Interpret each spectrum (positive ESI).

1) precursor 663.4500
strong (>30%): 57.070 [C4H9+ (piece *C(C)(C)C)] 383.141 [C22H24O4P+] 439.204 [C26H32O4P+] 495.266 [C30H40O4P+] 551.329 [C34H48O4P+]
medium (5-30%): 67.055 [C5H7+] 71.086 [C5H11+] 81.070 [C6H9+] 83.086 [C6H11+] 95.086 [C7H11+] 97.101 [C7H13+] 107.086 [C8H11+] 109.101 [C8H13+] 125.096 189.112 327.077 [C18H16O4P+] 607.391 [C38H56O4P+ loss of C4H8] 663.451 [C42H64O4P+ precursor]
Best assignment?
Likely Tris(2,4-di-tert-butylphenyl)phosphate, CC(C)(C)c1ccc(OP(=O)(Oc2ccc(C(C)(C)C)cc2C(C)(C)C)Oc2ccc(C(C)(C)C)cc2C(C)(C)C)c(C(C)(C)C)c1 (C42H63O4P, [M+H]+). Likely class: Organic phosphoric acids and derivatives. A better scan would help confirm this. Retention 5.9 min.
Ranked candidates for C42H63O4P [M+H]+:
  Tris(2,4-di-tert-butylphenyl)phosphate, CC(C)(C)c1ccc(OP(=O)(Oc2ccc(C(C)(C)C)cc2C(C)(C)C)Oc2ccc(C(C)(C)C)cc2C(C)(C)C)c(C(C)(C)C)c1 77%
  none of these 23%

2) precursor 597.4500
strong (>30%): 57.070 [C4H9+] 69.070 [C5H9+] 81.070 [C6H9+] 83.086 [C6H11+] 87.044 [C4H7O2+] 89.060 93.070 [C7H9+] 95.086 [C7H11+] 99.044 [C5H7O2+] 107.086 [C8H11+] 109.101 [C8H13+] 119.086 [C9H11+] 121.101 137.132 [C10H17+] 155.143 [C10H19O+] 209.117 [C12H17O3+] 253.195 [C19H25+] 579.441 [C38H59O4+ loss of H2O]
Best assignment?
Tentative composition C38H61O5+. Another ion of the same compound would help confirm this. Retention 6.0 min.

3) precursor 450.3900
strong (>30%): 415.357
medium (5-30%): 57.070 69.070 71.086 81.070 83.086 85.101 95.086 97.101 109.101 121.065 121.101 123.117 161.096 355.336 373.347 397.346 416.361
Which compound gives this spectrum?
Fragments with one fitting formula: 123.117 C9H15+, 109.101 C8H13+, 97.101 C7H13+, 95.086 C7H11+, 85.101 C6H13+, 83.086 C6H11+, 81.070 C6H9+, 71.086 C5H11+, 69.070 C5H9+, 57.070 C4H9+. Retention 6.0 min.

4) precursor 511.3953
strong (>30%): 57.070 [C4H9+] 71.086 [C5H11+] 74.097 81.070 [C6H9+] 83.086 [C6H11+] 95.086 [C7H11+] 97.101 [C7H13+] 99.044 [C5H7O2+] 109.101 [C8H13+] 125.096 189.112 [C9H17O4+] 511.399 [C30H55O6+ precursor]
medium (5-30%): 67.055 [C5H7+] 85.101 [C6H13+] 93.070 [C7H9+] 95.049 [C6H7O+] 107.086 [C8H11+] 227.128 [C12H19O4+]
Annotation?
Tentative composition C30H55O6+. A better scan would help confirm this. Retention 6.0 min.

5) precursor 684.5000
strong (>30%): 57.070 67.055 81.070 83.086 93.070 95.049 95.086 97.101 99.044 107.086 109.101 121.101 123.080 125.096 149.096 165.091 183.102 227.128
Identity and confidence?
Fragments with one fitting formula: 109.101 C8H13+, 107.086 C8H11+, 97.101 C7H13+, 95.086 C7H11+, 93.070 C7H9+, 83.086 C6H11+, 81.070 C6H9+, 67.055 C5H7+, 57.070 C4H9+. Ranked ion formulas (unconfirmed): C45H66NO4+, score 0.13. Retention 5.9 min.

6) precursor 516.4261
strong (>30%): 81.070 [C6H9+] 123.117 [C9H15+] 187.133 [C10H19O3+] 243.159 [C13H23O4+] 313.273 [C19H37O3+] 481.389 [C29H53O5+ loss of H2O + NH3]
medium (5-30%): 57.070 [C4H9+] 67.055 [C5H7+] 71.086 [C5H11+] 83.086 [C6H11+] 85.101 [C6H13+] 93.070 [C7H9+] 95.086 [C7H11+] 97.101 [C7H13+] 109.101 [C8H13+] 133.101 151.112 [C10H15O+] 169.122 [C10H17O2+]
What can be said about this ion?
Tentative composition C29H58NO6+. Retention 6.0 min.

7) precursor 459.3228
strong (>30%): 459.323 [C30H44NaO2+ precursor]
medium (5-30%): 81.070 [C6H9+] 93.070 [C7H9+] 95.086 [C7H11+] 109.101 [C8H13+]
weak (<5%): 69.070 [C5H9+] 71.050 [C4H7O+] 83.085 [C6H11+] 95.049 [C6H7O+] 97.101 [C7H13+] 107.085 [C8H11+] 109.065 [C7H9O+] 111.080 [C7H11O+] 121.101 135.117 [C10H15+] 139.075 [C8H11O2+] 149.133 [C11H17+] 167.143 [C11H19O+]
What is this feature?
Tentative composition C30H44NaO2+. Another ion of the same compound would help confirm this. Retention 6.0 min.

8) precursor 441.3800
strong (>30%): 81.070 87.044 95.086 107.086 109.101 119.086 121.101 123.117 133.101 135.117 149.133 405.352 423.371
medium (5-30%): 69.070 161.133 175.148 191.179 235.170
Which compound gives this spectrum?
Precursor loses H2O to 423.371. Fragments with one fitting formula: 161.133 C12H17+, 149.133 C11H17+, 135.117 C10H15+, 123.117 C9H15+, 119.086 C9H11+, 109.101 C8H13+, 107.086 C8H11+, 95.086 C7H11+, 87.044 C4H7O2+, 81.070 C6H9+, 69.070 C5H9+. Retention 5.9 min.

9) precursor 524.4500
strong (>30%): 57.070 [C4H9+] 71.086 [C5H11+] 89.060 133.086
medium (5-30%): 81.070 [C6H9+] 83.086 [C6H11+] 85.101 [C6H13+] 87.044 [C4H7O2+] 87.092 95.086 [C7H11+] 97.101 [C7H13+] 109.101 [C8H13+] 131.070 [C6H11O3+] 171.138 [C10H19O2+] 177.112 283.175 [C12H27O7+] 447.347 507.428 [C28H59O7+ loss of NH3]
Annotation?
[M+NH4]+ of C28H58O7; a weak lead is CCCCCCCCCCCCCCCCOCCOCCOCCOCCOCCOCCO or something close to it. Likely class: Organooxygen compounds. Retention 6.0 min.
Ranked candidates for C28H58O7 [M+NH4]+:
  CCCCCCCCCCCCCCCCOCCOCCOCCOCCOCCOCCO 62%
  none of these 38%

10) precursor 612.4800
strong (>30%): 81.070 [C6H9+] 93.070 [C7H9+] 95.086 [C7H11+] 99.044 [C5H7O2+] 107.086 [C8H11+] 109.065 [C7H9O+] 109.101 [C8H13+] 111.080 [C7H11O+] 119.086 [C9H11+] 121.101 149.096 151.076 [C9H11O2+] 151.112 [C10H15O+] 153.091 [C9H13O2+] 167.107 [C10H15O2+] 183.102 [C10H15O3+] 195.102 [C11H15O3+] 293.174 [C17H25O4+]
Identity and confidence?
Tentative composition C35H66NO7+. Retention 6.0 min.

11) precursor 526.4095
strong (>30%): 81.070 [C6H9+] 167.107 [C10H15O2+] 191.107 [C12H15O2+] 209.117 [C12H17O3+]
medium (5-30%): 95.086 [C7H11+] 99.044 [C5H7O2+] 101.060 [C5H9O2+] 107.086 [C8H11+] 109.101 [C8H13+] 121.101 129.055 [C6H9O3+] 149.096 163.112 [C11H15O+] 181.122 [C11H17O2+] 227.128 [C12H19O4+] 447.347 [C28H47O4+ loss of C2H9NO2] 465.358 [C28H49O5+ loss of C2H7NO] 491.373 [C30H51O5+ loss of H2O + NH3]
What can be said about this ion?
C30H56NO6+; most likely C30H52O6 as [M+NH4]+. No structure assigned. Retention 5.9 min.

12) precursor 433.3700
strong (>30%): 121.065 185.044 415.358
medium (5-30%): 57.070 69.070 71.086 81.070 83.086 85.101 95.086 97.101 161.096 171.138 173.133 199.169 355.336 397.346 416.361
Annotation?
Precursor loses H2O to 415.358. Fragments with one fitting formula: 173.133 C13H17+, 97.101 C7H13+, 95.086 C7H11+, 85.101 C6H13+, 83.086 C6H11+, 81.070 C6H9+, 71.086 C5H11+, 69.070 C5H9+, 57.070 C4H9+. Retention 6.0 min.

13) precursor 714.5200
strong (>30%): 97.101 [C7H13+] 125.096 189.112 [C9H17O4+] 227.128 [C12H19O4+] 509.384 [C30H53O6+]
medium (5-30%): 55.055 [C4H7+] 67.055 [C5H7+] 69.070 [C5H9+] 81.070 [C6H9+] 83.086 [C6H11+] 93.070 [C7H9+] 95.086 [C7H11+] 107.086 [C8H11+] 109.101 [C8H13+] 153.091 [C9H13O2+] 171.102 [C9H15O3+] 397.222 [C21H33O7+] 415.233 [C21H35O8+]
Identity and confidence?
Tentative composition C39H72NO10+. Retention 5.9 min.

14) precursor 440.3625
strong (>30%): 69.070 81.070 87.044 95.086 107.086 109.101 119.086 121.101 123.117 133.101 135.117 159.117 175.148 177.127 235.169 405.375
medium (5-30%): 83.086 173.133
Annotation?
Fragments with one fitting formula: 173.133 C13H17+, 159.117 C12H15+, 135.117 C10H15+, 123.117 C9H15+, 119.086 C9H11+, 109.101 C8H13+, 107.086 C8H11+, 95.086 C7H11+, 87.044 C4H7O2+, 83.086 C6H11+, 81.070 C6H9+, 69.070 C5H9+. Retention 6.0 min.

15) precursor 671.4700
strong (>30%): 97.101 [C7H13+] 125.096 189.112 [C9H17O4+] 227.128 [C12H19O4+] 397.223 [C21H33O7+]
medium (5-30%): 55.055 [C4H7+] 57.070 [C4H9+] 67.055 [C5H7+] 71.086 [C5H11+] 81.070 [C6H9+] 83.086 [C6H11+] 87.044 [C4H7O2+] 95.086 [C7H11+] 107.086 [C8H11+] 109.101 [C8H13+] 171.102 [C9H15O3+] 415.233 [C21H35O8+] 483.368 [C28H51O6+]
Which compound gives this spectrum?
Tentative composition C37H67O10+. Retention 5.9 min.

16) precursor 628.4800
strong (>30%): 57.070 [C4H9+] 81.070 [C6H9+] 93.070 [C7H9+] 95.049 [C6H7O+] 95.086 [C7H11+] 99.044 [C5H7O2+] 107.086 [C8H11+] 109.065 [C7H9O+] 109.101 [C8H13+] 111.081 [C7H11O+] 123.080 125.060 [C7H9O2+] 149.096 153.091 [C9H13O2+] 165.091 [C10H13O2+] 167.107 [C10H15O2+] 183.102 [C10H15O3+] 291.159 [C17H23O4+]
Best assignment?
Tentative composition C35H66NO8+. Retention 6.0 min.

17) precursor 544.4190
strong (>30%): 57.070 [C4H9+] 71.086 [C5H11+] 81.070 [C6H9+] 95.049 [C6H7O+] 95.086 [C7H11+] 99.044 [C5H7O2+] 123.080 165.091 [C10H13O2+] 179.107 [C11H15O2+] 207.102 [C12H15O3+] 225.112 [C12H17O4+] 243.123 [C12H19O5+] 341.305 [C21H41O3+] 509.383 [C30H53O6+ loss of H2O + NH3]
medium (5-30%): 85.101 [C6H13+] 97.101 [C7H13+] 109.101 [C8H13+] 183.102 [C10H15O3+]
Best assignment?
C30H58NO7+; most likely C30H54O7 as [M+NH4]+. No structure assigned. Retention 6.0 min.

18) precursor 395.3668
strong (>30%): 57.070 [C4H9+] 69.070 [C5H9+] 71.086 [C5H11+] 81.070 [C6H9+] 83.086 [C6H11+] 95.086 [C7H11+] 97.101 [C7H13+] 105.070 [C8H9+] 107.086 [C8H11+] 109.101 [C8H13+] 121.101 133.101 145.101 [C11H13+] 147.117 [C11H15+] 159.117 [C12H15+] 395.369 [C29H47+ precursor]
medium (5-30%): 85.101 [C6H13+] 93.070 [C7H9+]
Annotation?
C29H47+; most likely C29H50O2 as [M+H-2H2O]+. No structure assigned. Likely class: Steroids and steroid derivatives. Retention 6.0 min.

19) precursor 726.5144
strong (>30%): 163.112 [C11H15O+] 227.128 [C12H19O4+]
medium (5-30%): 57.070 [C4H9+] 81.070 [C6H9+] 83.086 [C6H11+] 93.070 [C7H9+] 95.086 [C7H11+] 97.101 [C7H13+] 107.086 [C8H11+] 121.101 125.096 135.117 [C10H15+] 145.101 [C11H13+] 181.122 [C11H17O2+] 189.112 [C9H17O4+] 453.248 [C24H37O8+] 483.368 [C28H51O6+] 521.384 [C31H53O6+]
What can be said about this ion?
C40H72NO10+; most likely C40H68O10 as [M+NH4]+. No structure assigned. Retention 6.0 min.

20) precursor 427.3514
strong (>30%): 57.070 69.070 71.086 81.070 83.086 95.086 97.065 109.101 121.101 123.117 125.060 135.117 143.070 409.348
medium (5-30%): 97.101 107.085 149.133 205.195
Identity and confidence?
Fragments with one fitting formula: 149.133 C11H17+, 135.117 C10H15+, 123.117 C9H15+, 109.101 C8H13+, 107.085 C8H11+, 97.101 C7H13+, 95.086 C7H11+, 83.086 C6H11+, 81.070 C6H9+, 71.086 C5H11+, 69.070 C5H9+, 57.070 C4H9+. Ranked ion formulas (unconfirmed): C24H47N2O4+, score 0.38. Retention 6.0 min.

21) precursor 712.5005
strong (>30%): 163.112 [C11H15O+] 213.112 [C11H17O4+] 227.128 [C12H19O4+] 439.233 [C23H35O8+]
medium (5-30%): 57.070 [C4H9+] 81.070 [C6H9+] 83.086 [C6H11+] 93.070 [C7H9+] 95.086 [C7H11+] 107.086 [C8H11+] 109.101 [C8H13+] 111.080 [C7H11O+] 121.101 123.080 135.117 [C10H15+] 149.096 469.352 [C27H49O6+] 521.385 [C31H53O6+]
What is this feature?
C39H70NO10+; most likely C39H66O10 as [M+NH4]+. No structure assigned. Retention 5.9 min.

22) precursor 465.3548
strong (>30%): 149.096 209.117 [C12H17O3+] 465.358 [C28H49O5+ precursor]
medium (5-30%): 57.070 [C4H9+] 67.055 [C5H7+] 71.086 [C5H11+] 81.070 [C6H9+] 93.070 [C7H9+] 95.086 [C7H11+] 101.060 [C5H9O2+] 107.086 [C8H11+] 109.101 [C8H13+] 121.101 125.060 [C7H9O2+] 131.085 [C10H11+] 135.117 [C10H15+] 163.112 [C11H15O+] 191.107 [C12H15O2+]
Annotation?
Tentative composition C28H49O5+. May be an in-source fragment. Retention 5.9 min.

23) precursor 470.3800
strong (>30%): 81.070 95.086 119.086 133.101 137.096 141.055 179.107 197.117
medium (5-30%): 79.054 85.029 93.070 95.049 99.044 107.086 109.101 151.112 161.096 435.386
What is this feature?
Fragments with one fitting formula: 119.086 C9H11+, 109.101 C8H13+, 107.086 C8H11+, 95.086 C7H11+, 93.070 C7H9+, 85.029 C4H5O2+, 81.070 C6H9+, 79.054 C6H7+. Retention 5.9 min.

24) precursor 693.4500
strong (>30%): 81.070 [C6H9+] 87.044 [C4H7O2+] 95.086 [C7H11+] 97.101 [C7H13+] 125.096 693.457 [C37H66NaO10+ precursor]
medium (5-30%): 57.070 [C4H9+] 71.086 [C5H11+] 89.060 93.070 [C7H9+] 107.086 [C8H11+] 109.101 [C8H13+] 121.101 133.101 151.112 [C10H15O+] 211.095 [C9H16NaO4+] 227.128 [C12H19O4+] 505.352
Best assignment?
Tentative composition C37H66NaO10+. Retention 5.9 min.

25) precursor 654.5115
strong (>30%): 57.070 [C4H9+] 71.086 [C5H11+] 81.070 [C6H9+] 83.086 [C6H11+] 95.086 [C7H11+] 97.101 [C7H13+] 107.086 [C8H11+] 109.101 [C8H13+] 125.096 171.138 [C10H19O2+] 189.112 [C9H17O4+] 199.169 [C12H23O2+]
medium (5-30%): 55.055 [C4H7+] 93.070 [C7H9+] 149.096 153.091 [C9H13O2+] 227.128 [C12H19O4+] 293.175 [C17H25O4+]
Which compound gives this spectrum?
Tentative composition C34H72NO10+. A better scan would help confirm this. Retention 5.9 min.
Ranked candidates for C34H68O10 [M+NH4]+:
  CCCCCCCCCCCCCCCCCC(=O)OCCOCCOCCOCCOCCOCCOCCOCCO 26%
  none of these 74%

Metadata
Organism: Homo sapiens
Instrument: Q Exactive
Study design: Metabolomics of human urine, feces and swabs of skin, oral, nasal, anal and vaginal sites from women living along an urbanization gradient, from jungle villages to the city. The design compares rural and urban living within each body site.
Sample: extract: ethanol-water (9:1); method: C18 positive ESI, Q Exactive; clinical group: healthy; material: nasal cavity
Title: Amerindians UrbanizationGradient
Keywords: feces, urine, skin, urban
Repository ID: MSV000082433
